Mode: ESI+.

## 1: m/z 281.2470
105.0689 100 C8H9+
119.0837 45 C9H11+
109.1005 42 C8H13+
107.0842 42 C8H11+
133.0996 21 C10H13+
131.0862 14 C10H11+
135.0792 11 C9H11O+
147.1134 11
123.0813 10
149.0975 7
Likely formula C18H32O2 ([M+H]+, ion C18H33O2+). Retention time: 1156 s.

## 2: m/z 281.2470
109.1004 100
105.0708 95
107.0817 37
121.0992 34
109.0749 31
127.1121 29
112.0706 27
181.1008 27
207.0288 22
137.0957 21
Tentative composition C18H33O2+. Retention time: 1166 s.

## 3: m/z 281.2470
119.0842 100 C9H11+
105.0686 55 C8H9+
109.1002 35 C8H13+
133.1010 30 C10H13+
107.0866 28
110.0692 24
131.0850 21 C10H11+
111.0764 18
115.0911 18
117.0707 17 C9H9+
Ion formula C18H33O2+; adduct and structure open. This scan alone may not settle the call. Retention time: 1152 s.

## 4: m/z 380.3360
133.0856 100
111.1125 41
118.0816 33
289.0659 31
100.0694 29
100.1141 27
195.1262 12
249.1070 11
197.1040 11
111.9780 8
Likely 3,6,9,12-Tetraoxatetracosan-1-ol, CCCCCCCCCCCCOCCOCCOCCOCCO or a close isomer (C20H42O5, [M+NH4]+). Much of the strong signal is not assigned to this ion. Retention time: 1158 s.

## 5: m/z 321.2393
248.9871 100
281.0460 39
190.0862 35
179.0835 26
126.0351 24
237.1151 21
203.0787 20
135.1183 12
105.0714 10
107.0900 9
Ion formula C18H34NaO3+; adduct and structure open. This ion alone may not settle the call. Much of the strong signal is not assigned to this ion. Retention time: 1162 s.

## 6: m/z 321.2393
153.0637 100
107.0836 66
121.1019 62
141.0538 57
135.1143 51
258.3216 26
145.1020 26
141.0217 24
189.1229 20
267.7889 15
Tentative composition C18H34NaO3+. This ion alone may not settle the call. Retention time: 1157 s.

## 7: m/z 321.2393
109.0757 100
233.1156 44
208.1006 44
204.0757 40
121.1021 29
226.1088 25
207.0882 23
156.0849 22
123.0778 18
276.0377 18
Ion formula C18H34NaO3+; adduct and structure open. This ion alone may not settle the call. Much of the strong signal is not assigned to this ion. Retention time: 1147 s.

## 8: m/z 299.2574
105.0687 100 C8H9+
119.0852 48 C9H11+
133.1004 31 C10H13+
109.0982 30
121.1014 26 C9H13+
197.0558 24
111.0781 20
123.1131 19
271.0887 13
107.0831 12
Likely formula C18H34O3 ([M+H]+, ion C18H35O3+). Retention time: 1154 s.

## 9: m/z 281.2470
105.0688 100 C8H9+
119.0841 51 C9H11+
107.0854 44 C8H11+
109.1003 32 C8H13+
117.0669 20
123.0783 20
111.0802 18 C7H11O+
133.1013 13 C10H13+
123.1209 10
115.0730 7
Likely formula C18H32O2 ([M+H]+, ion C18H33O2+). Retention time: 1148 s.

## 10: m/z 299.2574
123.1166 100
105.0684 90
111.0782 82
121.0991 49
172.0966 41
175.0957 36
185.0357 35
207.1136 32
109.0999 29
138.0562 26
Likely formula C18H34O3 ([M+H]+, ion C18H35O3+). Much of the strong signal is not assigned to this ion. Retention time: 1144 s.

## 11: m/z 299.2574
119.0849 100 C9H11+
105.0687 97 C8H9+
109.1015 68 C8H13+
133.0983 58
123.1172 50 C9H15+
111.0814 44
137.0945 44 C9H13O+
131.0573 36
117.0675 31
137.1320 25 C10H17+
Likely formula C18H34O3 ([M+H]+, ion C18H35O3+). Retention time: 1158 s.

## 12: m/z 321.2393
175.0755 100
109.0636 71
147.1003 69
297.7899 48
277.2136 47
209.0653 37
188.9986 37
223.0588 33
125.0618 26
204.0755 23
Ion formula C18H34NaO3+; adduct and structure open. This ion alone may not settle the call. Retention time: 1152 s.

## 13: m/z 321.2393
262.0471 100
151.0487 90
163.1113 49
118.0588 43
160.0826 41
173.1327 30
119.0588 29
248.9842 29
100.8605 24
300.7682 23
Ion formula C18H34NaO3+; adduct and structure open. This ion alone may not settle the call. Much of the strong signal is not assigned to this ion. Retention time: 1167 s.

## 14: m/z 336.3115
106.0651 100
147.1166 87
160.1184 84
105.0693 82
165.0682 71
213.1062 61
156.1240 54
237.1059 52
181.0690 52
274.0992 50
By mass alone: 106.0651 C7H8N+, 105.0693 C8H9+. Retention time: 1168 s.

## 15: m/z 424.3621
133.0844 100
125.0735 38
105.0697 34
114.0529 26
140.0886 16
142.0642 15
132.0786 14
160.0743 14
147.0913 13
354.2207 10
By mass alone: 142.0642 C10H8N+, 105.0697 C8H9+. Retention time: 1153 s.

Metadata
Species named by the depositors: Environmental
Mass spectrometer: Agilent 6545 LC/Q-TOF
Study design: Ex vivo communities derived from human microbiome samples were incubated with a range of drugs to study microbial drug metabolism. Runs cover drug incubations in several donor communities and in GAM medium with each drug.
Sample: treatment: Dantrolene; medium: GAM medium
Study: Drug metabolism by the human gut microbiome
Keywords: Human microbiome, drug metabolism
Accession: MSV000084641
